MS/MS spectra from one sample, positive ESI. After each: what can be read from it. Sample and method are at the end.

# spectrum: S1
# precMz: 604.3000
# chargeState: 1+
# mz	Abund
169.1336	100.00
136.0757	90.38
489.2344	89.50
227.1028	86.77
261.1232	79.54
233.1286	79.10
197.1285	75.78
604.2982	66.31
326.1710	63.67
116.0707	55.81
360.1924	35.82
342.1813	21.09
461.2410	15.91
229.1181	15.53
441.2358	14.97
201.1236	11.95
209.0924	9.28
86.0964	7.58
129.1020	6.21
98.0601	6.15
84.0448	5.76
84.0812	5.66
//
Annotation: Likely beta-casochemotide-1, CC(C)C(NC(=O)C1CCCN1C(=O)C(N)Cc1ccc(O)cc1)C(=O)NC(CCC(=O)O)C(=O)N1CCCC1C(=O)O or a close isomer (C29H41N5O9, [M+H]+). Class: Polypeptides. Estimated probability 0.79. Eluted at 1.8 min.
Ranked candidates for C29H41N5O9 [M+H]+: beta-casochemotide-1, CC(C)C(NC(=O)C1CCCN1C(=O)C(N)Cc1ccc(O)cc1)C(=O)NC(CCC(=O)O)C(=O)N1CCCC1C(=O)O (0.79) | other (0.21)
Peak formulas, by exact mass: 604.2982 precursor | 489.2344 C24H33N4O7+ | 360.1924 C19H26N3O4+ | 342.1813 C19H24N3O3+ | 326.1710 C15H24N3O5+ | 261.1232 C14H17N2O3+ | 233.1286 C13H17N2O2+ | 229.1181 C10H17N2O4+ | 227.1028 C10H15N2O4+ | 209.0924 C10H13N2O3+ | 201.1236 C9H17N2O3+ | 197.1285 C10H17N2O2+ | 169.1336 C9H17N2O+ | 136.0757 C8H10NO+ | 129.1020 C6H13N2O+ | 116.0707 C5H10NO2+ | 98.0601 C5H8NO+ | 86.0964 C5H12N+ | 84.0812 C5H10N+ | 84.0448 C4H6NO+

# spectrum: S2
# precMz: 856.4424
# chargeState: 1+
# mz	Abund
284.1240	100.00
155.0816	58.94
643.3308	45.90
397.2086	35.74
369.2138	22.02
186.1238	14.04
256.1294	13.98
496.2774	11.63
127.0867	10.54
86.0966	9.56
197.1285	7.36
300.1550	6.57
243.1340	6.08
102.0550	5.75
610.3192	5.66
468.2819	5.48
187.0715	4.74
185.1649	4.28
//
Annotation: Likely formula C37H61N9O14 ([M+H]+, ion C37H62N9O14+). Class: Carboxylic acids and derivatives. Estimated probability 0.81. Eluted at 2.1 min.
Peak formulas, by exact mass: 197.1285 C10H17N2O2+ | 186.1238 C8H16N3O2+ | 185.1649 C10H21N2O+ | 155.0816 C7H11N2O2+ | 127.0867 C6H11N2O+ | 102.0550 C4H8NO2+ | 86.0966 C5H12N+

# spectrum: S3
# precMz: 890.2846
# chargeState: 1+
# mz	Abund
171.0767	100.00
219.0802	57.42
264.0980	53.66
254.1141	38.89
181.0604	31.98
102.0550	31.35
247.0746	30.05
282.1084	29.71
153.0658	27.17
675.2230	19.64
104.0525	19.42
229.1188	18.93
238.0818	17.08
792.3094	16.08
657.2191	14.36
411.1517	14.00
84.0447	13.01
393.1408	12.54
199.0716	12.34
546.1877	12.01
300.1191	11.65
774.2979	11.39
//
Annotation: Losses from the precursor: H3PO4 to 792.3094. Small ions: 102.0550 C4H8NO2+, 84.0447 C4H6NO+. Eluted at 1.8 min.

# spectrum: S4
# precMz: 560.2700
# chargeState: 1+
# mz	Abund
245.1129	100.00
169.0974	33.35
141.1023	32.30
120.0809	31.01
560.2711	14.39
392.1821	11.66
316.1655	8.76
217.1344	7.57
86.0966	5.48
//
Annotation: Likely CC(N)C(=O)N1CCCC1C(=O)NC(Cc1ccccc1)C(=O)N1CCCC1C(=O)NC(CCC(=O)O)C(=O)O or a close isomer (C27H37N5O8, [M+H]+). Class: Polypeptides. Estimated probability 0.77. Eluted at 2.1 min.
Ranked candidates for C27H37N5O8 [M+H]+: CC(N)C(=O)N1CCCC1C(=O)NC(Cc1ccccc1)C(=O)N1CCCC1C(=O)NC(CCC(=O)O)C(=O)O (0.77) | other (0.23)
Peak formulas, by exact mass: 560.2711 precursor | 392.1821 C19H26N3O6+ | 316.1655 C17H22N3O3+ | 245.1129 C10H17N2O5+ | 217.1344 C13H17N2O+ | 169.0974 C8H13N2O2+ | 141.1023 C7H13N2O+ | 120.0809 C8H10N+ | 86.0966 C5H12N+

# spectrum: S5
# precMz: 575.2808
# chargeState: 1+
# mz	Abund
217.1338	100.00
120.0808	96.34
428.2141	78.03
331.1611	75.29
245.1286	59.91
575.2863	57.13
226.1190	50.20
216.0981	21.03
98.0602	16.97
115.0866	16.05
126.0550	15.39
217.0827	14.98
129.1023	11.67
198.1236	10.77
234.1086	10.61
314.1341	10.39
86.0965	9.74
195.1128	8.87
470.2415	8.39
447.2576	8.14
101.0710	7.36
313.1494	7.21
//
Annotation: Likely NC(=O)CCC(NC(=O)C1CCCN1C(=O)C1CCCN1C(=O)C(N)Cc1ccccc1)C(=O)NC(CO)C(=O)O or a close isomer (C27H38N6O8, [M+H]+). Class: Polypeptides. Estimated probability 0.75. Eluted at 1.9 min.
Ranked candidates for C27H38N6O8 [M+H]+: NC(=O)CCC(NC(=O)C1CCCN1C(=O)C1CCCN1C(=O)C(N)Cc1ccccc1)C(=O)NC(CO)C(=O)O (0.75) | other (0.25)
Peak formulas, by exact mass: 575.2863 precursor | 470.2415 C24H32N5O5+ | 428.2141 C18H30N5O7+ | 331.1611 C13H23N4O6+ | 245.1286 C14H17N2O2+ | 234.1086 C8H16N3O5+ | 226.1190 C10H16N3O3+ | 217.1338 C13H17N2O+ | 216.0981 C8H14N3O4+ | 198.1236 C9H16N3O2+ | 195.1128 C10H15N2O2+ | 129.1023 C6H13N2O+ | 126.0550 C6H8NO2+ | 120.0808 C8H10N+ | 115.0866 C5H11N2O+ | 101.0710 C4H9N2O+ | 98.0602 C5H8NO+ | 86.0965 C5H12N+

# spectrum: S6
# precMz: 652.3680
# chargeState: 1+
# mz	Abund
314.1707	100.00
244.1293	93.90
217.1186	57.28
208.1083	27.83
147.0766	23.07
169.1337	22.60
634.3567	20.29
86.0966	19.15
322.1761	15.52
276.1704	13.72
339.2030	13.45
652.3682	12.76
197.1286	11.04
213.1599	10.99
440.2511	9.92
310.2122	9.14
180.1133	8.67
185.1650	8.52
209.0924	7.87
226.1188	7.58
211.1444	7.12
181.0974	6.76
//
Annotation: Likely formula C30H49N7O9 ([M+H]+, ion C30H50N7O9+). Estimated probability 0.87. Eluted at 2.1 min.
Peak formulas, by exact mass: 652.3682 precursor | 634.3567 C30H48N7O8+ loss of H2O | 310.2122 C16H28N3O3+ | 276.1704 C15H22N3O2+ | 226.1188 C10H16N3O3+ | 213.1599 C11H21N2O2+ | 211.1444 C11H19N2O2+ | 209.0924 C10H13N2O3+ | 208.1083 C10H14N3O2+ | 197.1286 C10H17N2O2+ | 185.1650 C10H21N2O+ | 181.0974 C9H13N2O2+ | 180.1133 C9H14N3O+ | 169.1337 C9H17N2O+ | 147.0766 C5H11N2O3+ | 86.0966 C5H12N+

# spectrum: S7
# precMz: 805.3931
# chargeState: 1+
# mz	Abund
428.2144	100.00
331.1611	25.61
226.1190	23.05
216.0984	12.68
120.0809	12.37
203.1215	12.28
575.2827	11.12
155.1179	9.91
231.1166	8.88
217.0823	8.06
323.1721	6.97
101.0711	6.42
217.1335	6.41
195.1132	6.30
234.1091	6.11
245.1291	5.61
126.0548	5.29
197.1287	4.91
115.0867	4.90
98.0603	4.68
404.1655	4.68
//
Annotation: Likely formula C37H56N8O10S ([M+H]+, ion C37H57N8O10S+). This scan alone may not settle the call. Estimated probability 0.81. Eluted at 2.2 min.
Peak formulas, by exact mass: 226.1190 C10H16N3O3+ | 217.1335 C13H17N2O+ | 203.1215 C9H19N2OS+ | 155.1179 C8H15N2O+ | 126.0548 C6H8NO2+ | 120.0809 C8H10N+ | 115.0867 C5H11N2O+ | 101.0711 C4H9N2O+ | 98.0603 C5H8NO+

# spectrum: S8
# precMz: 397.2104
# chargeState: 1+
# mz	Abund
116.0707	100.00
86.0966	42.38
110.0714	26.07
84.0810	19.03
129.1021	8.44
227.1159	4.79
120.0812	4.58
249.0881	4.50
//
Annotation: Likely formula C18H28N4O6 ([M+H]+, ion C18H29N4O6+). This scan alone may not settle the call. Estimated probability 0.80. Eluted at 2.2 min.
Ranked candidates for C18H28N4O6 [M+H]+: CCC(C)C(NC(=O)C1CCCN1C(=O)CNC(=O)C1CCC(=O)N1)C(=O)O (in silico) (0.15) | CC(C)CC(NC(=O)C1CCCN1C(=O)CNC(=O)C1CCC(=O)N1)C(=O)O (in silico) (0.04) | other (0.81)
Peak formulas, by exact mass: 249.0881 C12H13N2O4+ | 129.1021 C6H13N2O+ | 120.0812 C8H10N+ | 116.0707 C5H10NO2+ | 110.0714 C5H8N3+ | 86.0966 C5H12N+ | 84.0810 C5H10N+

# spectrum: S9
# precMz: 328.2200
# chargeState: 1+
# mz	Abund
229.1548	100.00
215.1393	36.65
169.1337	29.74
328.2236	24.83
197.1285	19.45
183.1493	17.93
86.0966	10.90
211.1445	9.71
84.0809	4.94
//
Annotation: Likely formula C16H29N3O4 ([M+H]+, ion C16H30N3O4+). Estimated probability 0.76. Eluted at 1.9 min.
Ranked candidates for C16H29N3O4 [M+H]+: Diprotin B, CC(C)CC(NC(=O)C1CCCN1C(=O)C(N)C(C)C)C(=O)O (0.09) | CCC(C)C(NC(=O)C1CCCN1C(=O)C(N)C(C)C)C(=O)O (0.05) | other (0.86)
Peak formulas, by exact mass: 328.2236 precursor | 229.1548 C11H21N2O3+ loss of C5H9NO | 215.1393 C10H19N2O3+ | 211.1445 C11H19N2O2+ | 197.1285 C10H17N2O2+ | 183.1493 C10H19N2O+ | 169.1337 C9H17N2O+ | 86.0966 C5H12N+ | 84.0809 C5H10N+

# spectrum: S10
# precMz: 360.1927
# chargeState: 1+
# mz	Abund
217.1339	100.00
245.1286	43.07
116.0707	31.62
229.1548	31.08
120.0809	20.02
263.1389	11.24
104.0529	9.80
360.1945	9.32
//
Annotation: Likely Pro-Phe-Pro, O=C(NC(Cc1ccccc1)C(=O)N1CCCC1C(=O)O)C1CCCN1 or a close isomer (C19H25N3O4, [M+H]+). Class: Polypeptides. Estimated probability 0.75. Eluted at 2.2 min.
Ranked candidates for C19H25N3O4 [M+H]+: Pro-Phe-Pro, O=C(NC(Cc1ccccc1)C(=O)N1CCCC1C(=O)O)C1CCCN1 (0.75) | Phe-Pro-Pro, NC(Cc1ccccc1)C(=O)N1CCCC1C(=O)N1CCCC1C(=O)O (0.08) | other (0.17)
Peak formulas, by exact mass: 360.1945 precursor | 263.1389 C14H19N2O3+ loss of C5H7NO | 245.1286 C14H17N2O2+ | 229.1548 C11H21N2O3+ | 217.1339 C13H17N2O+ | 120.0809 C8H10N+ | 116.0707 C5H10NO2+

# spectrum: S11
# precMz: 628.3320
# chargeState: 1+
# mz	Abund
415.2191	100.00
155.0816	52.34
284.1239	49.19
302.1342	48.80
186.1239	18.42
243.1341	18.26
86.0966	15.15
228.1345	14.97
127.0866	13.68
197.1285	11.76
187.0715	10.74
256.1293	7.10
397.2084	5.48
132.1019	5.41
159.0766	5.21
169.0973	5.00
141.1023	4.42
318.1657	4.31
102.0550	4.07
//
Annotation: Likely formula C27H45N7O10 ([M+H]+, ion C27H46N7O10+). Estimated probability 0.88. Eluted at 2.0 min.
Peak formulas, by exact mass: 228.1345 C10H18N3O3+ | 197.1285 C10H17N2O2+ | 186.1239 C8H16N3O2+ | 169.0973 C8H13N2O2+ | 159.0766 C6H11N2O3+ | 155.0816 C7H11N2O2+ | 141.1023 C7H13N2O+ | 132.1019 C6H14NO2+ | 127.0866 C6H11N2O+ | 102.0550 C4H8NO2+ | 86.0966 C5H12N+

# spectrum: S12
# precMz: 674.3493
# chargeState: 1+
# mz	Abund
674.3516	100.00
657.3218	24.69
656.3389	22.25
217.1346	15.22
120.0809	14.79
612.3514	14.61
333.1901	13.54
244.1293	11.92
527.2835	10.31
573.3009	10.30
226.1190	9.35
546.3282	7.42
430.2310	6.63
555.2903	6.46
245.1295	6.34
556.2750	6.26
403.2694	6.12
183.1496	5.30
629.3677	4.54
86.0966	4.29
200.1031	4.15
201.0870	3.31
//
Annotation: [M+H]+ of C32H47N7O9; a weak lead is CC(C)C(NC(=O)C(CO)NC(=O)C(CCC(N)=O)NC(=O)C1CCCN1C(=O)C1CCCN1C(=O)C(N)Cc1ccccc1)C(=O)O or something close to it. Class: Polypeptides. This scan alone may not settle the call. Estimated probability 0.67. Eluted at 2.1 min.
Ranked candidates for C32H47N7O9 [M+H]+: CC(C)C(NC(=O)C(CO)NC(=O)C(CCC(N)=O)NC(=O)C1CCCN1C(=O)C1CCCN1C(=O)C(N)Cc1ccccc1)C(=O)O (0.67) | other (0.33)
Peak formulas, by exact mass: 674.3516 precursor | 657.3218 C32H45N6O9+ loss of NH3 | 656.3389 C32H46N7O8+ loss of H2O | 612.3514 C31H46N7O6+ loss of CH2O3 | 573.3009 C28H41N6O7+ | 555.2903 C28H39N6O6+ | 245.1295 C14H17N2O2+ | 226.1190 C10H16N3O3+ | 217.1346 C13H17N2O+ | 200.1031 C8H14N3O3+ | 183.1496 C10H19N2O+ | 120.0809 C8H10N+ | 86.0966 C5H12N+

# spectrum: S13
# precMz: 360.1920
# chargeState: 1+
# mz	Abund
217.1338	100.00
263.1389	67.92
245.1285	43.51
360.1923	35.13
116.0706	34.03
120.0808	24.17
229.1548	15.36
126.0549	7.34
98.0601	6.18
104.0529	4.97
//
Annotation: Likely Pro-Phe-Pro, O=C(NC(Cc1ccccc1)C(=O)N1CCCC1C(=O)O)C1CCCN1 or a close isomer (C19H25N3O4, [M+H]+). Class: Polypeptides. Estimated probability 0.74. Eluted at 2.0 min.
Ranked candidates for C19H25N3O4 [M+H]+: Pro-Phe-Pro, O=C(NC(Cc1ccccc1)C(=O)N1CCCC1C(=O)O)C1CCCN1 (0.74) | Phe-Pro-Pro, NC(Cc1ccccc1)C(=O)N1CCCC1C(=O)N1CCCC1C(=O)O (0.08) | other (0.18)
Peak formulas, by exact mass: 360.1923 precursor | 263.1389 C14H19N2O3+ loss of C5H7NO | 245.1285 C14H17N2O2+ | 229.1548 C11H21N2O3+ | 217.1338 C13H17N2O+ | 126.0549 C6H8NO2+ | 120.0808 C8H10N+ | 116.0706 C5H10NO2+ | 98.0601 C5H8NO+

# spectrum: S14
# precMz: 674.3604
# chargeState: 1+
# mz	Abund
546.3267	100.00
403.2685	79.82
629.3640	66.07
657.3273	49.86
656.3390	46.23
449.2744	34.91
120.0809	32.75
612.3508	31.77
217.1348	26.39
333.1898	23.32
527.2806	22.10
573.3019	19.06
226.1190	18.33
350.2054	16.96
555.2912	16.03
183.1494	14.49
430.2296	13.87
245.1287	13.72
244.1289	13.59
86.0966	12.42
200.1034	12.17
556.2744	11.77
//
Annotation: Small ions: 86.0966 C5H12N+. Eluted at 2.1 min.

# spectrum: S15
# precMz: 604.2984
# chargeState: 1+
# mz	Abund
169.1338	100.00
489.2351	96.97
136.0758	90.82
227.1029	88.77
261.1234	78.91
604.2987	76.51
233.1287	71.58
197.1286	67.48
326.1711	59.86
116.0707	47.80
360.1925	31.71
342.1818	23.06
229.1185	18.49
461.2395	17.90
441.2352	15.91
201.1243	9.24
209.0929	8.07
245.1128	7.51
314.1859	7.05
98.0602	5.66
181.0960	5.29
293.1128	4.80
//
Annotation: Likely beta-casochemotide-1, CC(C)C(NC(=O)C1CCCN1C(=O)C(N)Cc1ccc(O)cc1)C(=O)NC(CCC(=O)O)C(=O)N1CCCC1C(=O)O or a close isomer (C29H41N5O9, [M+H]+). Class: Polypeptides. Estimated probability 0.79. Eluted at 2.0 min.
Ranked candidates for C29H41N5O9 [M+H]+: beta-casochemotide-1, CC(C)C(NC(=O)C1CCCN1C(=O)C(N)Cc1ccc(O)cc1)C(=O)NC(CCC(=O)O)C(=O)N1CCCC1C(=O)O (0.79) | other (0.21)
Peak formulas, by exact mass: 604.2987 precursor | 489.2351 C24H33N4O7+ | 360.1925 C19H26N3O4+ | 342.1818 C19H24N3O3+ | 326.1711 C15H24N3O5+ | 314.1859 C18H24N3O2+ | 293.1128 C14H17N2O5+ | 261.1234 C14H17N2O3+ | 245.1128 C10H17N2O5+ | 233.1287 C13H17N2O2+ | 229.1185 C10H17N2O4+ | 227.1029 C10H15N2O4+ | 209.0929 C10H13N2O3+ | 201.1243 C9H17N2O3+ | 197.1286 C10H17N2O2+ | 169.1338 C9H17N2O+ | 136.0758 C8H10NO+ | 116.0707 C5H10NO2+ | 98.0602 C5H8NO+

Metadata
Species: Bacillus subtilis
Mass spectrometer: Q Exactive
Sample: medium: LB
Project: Bacilus subtilis fungus interaction II
